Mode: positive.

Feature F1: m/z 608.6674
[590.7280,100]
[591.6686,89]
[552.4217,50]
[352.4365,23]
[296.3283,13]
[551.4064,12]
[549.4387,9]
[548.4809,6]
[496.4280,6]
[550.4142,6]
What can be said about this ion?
Likely inorganic or metal-containing ion. It comes off at 4767 s.

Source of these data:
Source: Homo sapiens
Mass spectrometer: LTQ Orbitrap Velos
Method: lipidomics, positive mode
Treatment: icMERS-CoV infection
Time: 18 hours
Material: Calu-3 2B4 cells
Title: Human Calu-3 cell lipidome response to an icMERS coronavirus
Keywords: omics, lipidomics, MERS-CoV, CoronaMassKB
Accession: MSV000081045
